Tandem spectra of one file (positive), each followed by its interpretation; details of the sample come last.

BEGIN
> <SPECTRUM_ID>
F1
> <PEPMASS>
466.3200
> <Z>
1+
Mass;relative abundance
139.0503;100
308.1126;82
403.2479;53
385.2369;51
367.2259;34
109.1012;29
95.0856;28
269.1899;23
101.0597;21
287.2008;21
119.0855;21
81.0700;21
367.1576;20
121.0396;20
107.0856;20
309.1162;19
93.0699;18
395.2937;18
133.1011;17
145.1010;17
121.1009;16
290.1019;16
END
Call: Low-mass fragments fit 145.1010 C11H13+, 133.1011 C10H13+, 121.1009 C9H13+, 119.0855 C9H11+, 109.1012 C8H13+, 107.0856 C8H11+, 95.0856 C7H11+, 93.0699 C7H9+, 81.0700 C6H9+. RT = 202 s

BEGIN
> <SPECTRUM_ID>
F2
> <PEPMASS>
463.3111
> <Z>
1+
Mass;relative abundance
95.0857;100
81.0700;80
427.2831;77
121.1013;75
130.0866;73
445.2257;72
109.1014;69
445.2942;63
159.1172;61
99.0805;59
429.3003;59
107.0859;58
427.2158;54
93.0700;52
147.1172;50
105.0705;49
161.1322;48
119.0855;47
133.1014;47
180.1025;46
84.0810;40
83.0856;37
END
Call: Low-mass fragments fit 161.1322 C12H17+, 159.1172 C12H15+, 147.1172 C11H15+, 133.1014 C10H13+, 121.1013 C9H13+, 119.0855 C9H11+, 109.1014 C8H13+, 107.0859 C8H11+, 105.0705 C8H9+, 95.0857 C7H11+, 93.0700 C7H9+, 84.0810 C5H10N+, 83.0856 C6H11+, 81.0700 C6H9+. Possible markers: 84.0810 (lysine or pipecolate immonium). RT = 195 s

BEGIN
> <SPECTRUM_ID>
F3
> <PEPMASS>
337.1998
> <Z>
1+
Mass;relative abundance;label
337.1985;100;C19H29O5+ precursor
83.0858;28;C6H11+
126.0913;24;
319.1901;16;C19H27O4+ loss of H2O
326.1559;16;
55.0548;15;C4H7+
81.0701;11;C6H9+
325.1483;10;
95.0855;9;C7H11+
109.1014;8;C8H13+
273.1844;7;C18H25O2+ loss of CH2O2 + H2O
107.0856;7;C8H11+
291.1943;7;C18H27O3+ loss of CH2O2
255.1748;7;C18H23O+ loss of CH6O4
326.6586;7;
161.1325;7;C12H17+
159.1168;7;C12H15+
317.1511;7;
133.1010;7;C10H13+
173.1323;6;C13H17+
318.1703;6;
320.1495;6;
END
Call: Tentative composition C19H29O5+. RT = 193 s

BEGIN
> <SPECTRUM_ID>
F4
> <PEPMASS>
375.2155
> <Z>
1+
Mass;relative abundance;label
375.2153;100;C22H31O5+ precursor
269.1898;30;C19H25O+
175.1118;10;C12H15O+
270.1926;10;
357.2057;8;C22H29O4+ loss of H2O
251.1801;8;C19H23+
95.0857;8;C7H11+
356.2674;7;
315.1961;7;C20H27O3+ loss of C2H4O2
358.2176;7;
297.1859;7;C20H25O2+ loss of C2H6O3
145.1015;6;C11H13+
81.0702;6;C6H9+
133.1013;6;C10H13+
109.1014;6;C8H13+
340.2119;6;
339.2324;6;
121.1015;5;C9H13+
107.0856;5;C8H11+
299.2004;5;C20H27O2+ loss of C2H4O3
93.0700;5;C7H9+
356.1925;5;
END
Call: C22H31O5+; most likely C22H30O5 as [M+H]+. No structure assigned. RT = 202 s

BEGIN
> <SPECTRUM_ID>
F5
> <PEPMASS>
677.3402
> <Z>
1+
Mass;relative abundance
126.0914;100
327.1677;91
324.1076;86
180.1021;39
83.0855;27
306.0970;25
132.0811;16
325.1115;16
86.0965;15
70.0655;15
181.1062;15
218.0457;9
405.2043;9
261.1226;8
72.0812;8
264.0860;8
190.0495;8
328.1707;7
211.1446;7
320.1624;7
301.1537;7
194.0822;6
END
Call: Low-mass fragments fit 132.0811 C9H10N+, 86.0965 C5H12N+, 83.0855 C6H11+, 72.0812 C4H10N+, 70.0655 C4H8N+. Possible markers: 86.0965 (leucine or isoleucine immonium), 70.0655 (proline immonium). RT = 201 s

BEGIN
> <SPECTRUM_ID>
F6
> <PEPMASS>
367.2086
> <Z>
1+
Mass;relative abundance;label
367.2095;100;C18H32NaO6+ precursor
59.0497;11;C3H7O+
269.1898;10;
85.0650;9;C5H9O+
285.1842;8;
251.1803;7;
180.1023;6;
109.1013;6;C8H13+
315.1968;5;
287.2004;5;C17H28NaO2+ loss of CH4O4
349.1988;5;C18H30NaO5+ loss of H2O
303.1943;5;C17H28NaO3+ loss of CH2O2 + H2O
331.1884;5;
267.1746;4;
107.0856;4;C8H11+
333.2062;4;
209.1333;4;C16H17+
147.1165;4;C11H15+
99.0807;4;C6H11O+
187.1121;4;C13H15O+
211.1479;4;C16H19+
121.1015;4;C9H13+
END
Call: Tentative composition C18H32NaO6+. RT = 198 s

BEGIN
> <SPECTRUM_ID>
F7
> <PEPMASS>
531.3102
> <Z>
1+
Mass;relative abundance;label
478.2628;100;C26H40NO5S+ loss of 2 H2O + NH3
335.2370;57;
307.2417;48;
353.2479;46;
126.0221;42;C2H8NO3S+
325.2528;42;C23H33O+
479.2655;40;
496.2724;35;C26H42NO6S+ loss of H2O + NH3
253.1953;33;C19H25+
460.2521;30;C26H38NO4S+ loss of H9NO3
95.0857;27;C7H11+
159.1170;18;C12H15+
317.2263;18;
336.2401;17;
157.1013;15;C12H13+
269.1899;15;C19H25O+
81.0701;14;C6H9+
147.1170;14;C11H15+
326.2570;13;
107.0856;13;C8H11+
109.1014;12;C8H13+
354.2513;12;
END
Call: Tentatively CC(C=CC(=O)NCCS(=O)(=O)O)C1CCC2C3C(O)C(O)C4CC(O)CCC4(C)C3CCC12C (C26H43NO7S, [M+NH4]+). Class: Steroids and steroid derivatives. RT = 194 s.
Candidates for C26H43NO7S [M+NH4]+, with the chance of each: CC(C=CC(=O)NCCS(=O)(=O)O)C1CCC2C3C(O)C(O)C4CC(O)CCC4(C)C3CCC12C (0.60); none of these (0.40)

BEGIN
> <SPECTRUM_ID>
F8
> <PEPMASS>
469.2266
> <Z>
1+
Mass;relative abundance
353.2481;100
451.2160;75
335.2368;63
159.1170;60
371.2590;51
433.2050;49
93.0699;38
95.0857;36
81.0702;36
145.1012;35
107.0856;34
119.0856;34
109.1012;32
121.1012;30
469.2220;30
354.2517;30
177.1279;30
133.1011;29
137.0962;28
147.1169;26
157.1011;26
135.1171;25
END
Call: Formula candidates: C25H33N4O3S+ (score 0.32, explains 100%). Mass differences fit H2O to 451.2160, 2 H2O to 433.2050. Low-mass fragments fit 159.1170 C12H15+, 157.1011 C12H13+, 147.1169 C11H15+, 145.1012 C11H13+, 135.1171 C10H15+, 133.1011 C10H13+, 121.1012 C9H13+, 119.0856 C9H11+, 109.1012 C8H13+, 107.0856 C8H11+, 95.0857 C7H11+, 93.0699 C7H9+, 81.0702 C6H9+. RT = 199 s

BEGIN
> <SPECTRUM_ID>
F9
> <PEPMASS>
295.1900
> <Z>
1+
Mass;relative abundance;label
277.1796;100;C17H25O3+ loss of H2O
231.1746;60;C16H23O+ loss of CH2O2 + H2O
139.0503;36;
135.0807;29;C9H11O+
278.1824;28;
213.1645;22;C16H21+ loss of CH6O4
169.1055;22;
97.1014;20;C7H13+
95.0859;20;C7H11+
81.0702;19;C6H9+
168.1020;19;
109.1014;15;C8H13+
259.1690;15;C17H23O2+ loss of 2 H2O
149.0962;14;C10H13O+
107.0856;14;C8H11+
93.0699;13;C7H9+
121.1013;13;C9H13+
133.1012;13;C10H13+
249.1853;13;C16H25O2+ loss of CH2O2
83.0858;12;C6H11+
277.2160;12;
250.1325;12;
END
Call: C17H27O4+; most likely C17H26O4 as [M+H]+. No structure assigned. RT = 202 s

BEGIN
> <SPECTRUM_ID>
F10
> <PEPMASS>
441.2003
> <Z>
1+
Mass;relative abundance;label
177.0548;100;C10H9O3+
371.2581;34;
265.1546;33;C14H21N2O3+
353.2480;30;
145.0286;25;C9H5O2+
369.2428;20;
351.2325;13;
335.2371;10;
178.0586;10;
387.2524;10;
95.0858;9;C7H11+
169.0863;9;C9H13O3+
389.2696;9;
121.1012;9;C9H13+
157.1012;8;C12H13+
81.0701;7;C6H9+
107.0856;7;C8H11+
150.1026;7;
133.1012;7;C10H13+
145.1014;7;C11H13+
370.2473;7;
135.1169;7;C10H15+
END
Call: Tentatively Diferuloyl putrescine, COc1cc(C=CC(=O)NCCCCNC(=O)C=Cc2ccc(O)c(OC)c2)ccc1O (C24H28N2O6, [M+H]+). This scan alone may not settle the call. RT = 193 s.
Candidates for C24H28N2O6 [M+H]+, with the chance of each: Diferuloyl putrescine, COc1cc(C=CC(=O)NCCCCNC(=O)C=Cc2ccc(O)c(OC)c2)ccc1O (0.67); none of these (0.33)

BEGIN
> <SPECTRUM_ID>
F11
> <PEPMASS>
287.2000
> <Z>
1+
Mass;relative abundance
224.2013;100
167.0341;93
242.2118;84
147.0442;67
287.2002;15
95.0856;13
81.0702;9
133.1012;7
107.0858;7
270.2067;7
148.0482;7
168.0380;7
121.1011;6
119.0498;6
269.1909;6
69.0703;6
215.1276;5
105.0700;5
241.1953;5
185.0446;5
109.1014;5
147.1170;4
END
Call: Tentative composition C19H27O2+. Much of the strong signal is not assigned to this ion. RT = 195 s

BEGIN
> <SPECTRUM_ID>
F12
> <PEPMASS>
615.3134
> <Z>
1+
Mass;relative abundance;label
319.1880;100;
202.0840;75;C10H13NNaO2+
190.0840;34;C9H13NNaO2+
615.3155;29;C33H44N4NaO6+ precursor
148.0736;17;C7H11NNaO+
320.1913;16;
313.1512;15;
263.0891;13;
146.0583;11;C7H9NNaO+
325.1521;11;
315.1677;9;
492.2514;9;
86.0964;9;C5H12N+
490.2308;8;
367.1635;8;
327.1696;7;
70.0655;7;C4H8N+
180.1021;7;C10H14NO2+
203.0880;5;
281.1638;5;
158.0942;5;C9H13NNa+
491.2347;5;C32H31N2O3+
END
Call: C33H44N4NaO6+; most likely C33H44N4O6 as [M+Na]+. No structure assigned. RT = 193 s.
Candidates for C33H44N4O6 [M+Na]+, with the chance of each: Urobilinogen, CCC1=C(C)C(Cc2[nH]c(Cc3[nH]c(CC4NC(=O)C(C)=C4CC)c(C)c3CCC(=O)O)c(CCC(=O)O)c2C)NC1=O (0.50); CCC1=C(C)C(Cc2[nH]c(Cc3[nH]c(CC4NC(=O)C(CC)=C4C)c(C)c3CCC(=O)O)c(CCC(=O)O)c2C)NC1=O (0.06); none of these (0.44)

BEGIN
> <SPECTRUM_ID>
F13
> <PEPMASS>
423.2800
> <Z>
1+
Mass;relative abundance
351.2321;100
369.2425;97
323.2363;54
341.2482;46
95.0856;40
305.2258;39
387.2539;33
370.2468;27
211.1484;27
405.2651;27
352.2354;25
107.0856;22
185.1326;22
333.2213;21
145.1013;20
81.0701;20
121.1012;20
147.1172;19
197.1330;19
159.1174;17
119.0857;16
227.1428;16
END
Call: Low-mass fragments fit 159.1174 C12H15+, 147.1172 C11H15+, 145.1013 C11H13+, 121.1012 C9H13+, 119.0857 C9H11+, 107.0856 C8H11+, 95.0856 C7H11+, 81.0701 C6H9+. RT = 193 s

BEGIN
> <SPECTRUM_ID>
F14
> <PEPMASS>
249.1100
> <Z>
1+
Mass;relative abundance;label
249.1099;100;C12H18NaO4+ precursor
161.0964;19;C11H13O+ loss of CH5NaO3
135.0803;9;C9H11O+
189.0914;9;C12H13O2+ loss of H5NaO2
231.1750;8;
232.1087;6;C12H17NaO3+•
150.0678;5;C9H10O2+•
137.0599;5;C8H9O2+
56.9654;5;
105.0336;5;C7H5O+
203.1065;5;
124.0867;5;
81.0701;5;C6H9+
97.1012;4;C7H13+
95.0857;4;C7H11+
175.0750;4;C11H11O2+ loss of CH7NaO2
162.0427;4;
204.1142;4;
109.1012;4;C8H13+
133.1013;4;C10H13+
107.0493;3;C7H7O+
231.1400;2;
END
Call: Tentative composition C12H18NaO4+. RT = 200 s

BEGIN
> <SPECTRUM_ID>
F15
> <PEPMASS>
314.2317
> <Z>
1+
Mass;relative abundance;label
215.1798;100;C16H23+ loss of CH9NO4
261.1849;96;C17H25O2+ loss of 2 H2O + NH3
241.1275;62;
279.1952;58;C17H27O3+ loss of H2O + NH3
232.1222;30;
233.1902;24;C16H25O+ loss of CH7NO3
243.1745;24;C17H23O+ loss of H9NO3
159.1171;22;C12H15+
262.1883;20;
269.1898;20;
216.1833;18;
223.1169;18;
81.0702;16;C6H9+
133.1013;16;C10H13+
280.1986;14;
179.1066;12;
95.0856;11;C7H11+
253.1369;11;
109.1013;11;C8H13+
214.1113;10;
107.0856;10;C8H11+
187.1121;9;
END
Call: C17H32NO4+; most likely C17H28O4 as [M+NH4]+. No structure assigned. RT = 193 s

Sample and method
Organism or sample type: Rattus norvegicus
Mass spectrometer: Q Exactive
Material: feces
Dataset: ONR RatStudy
Repository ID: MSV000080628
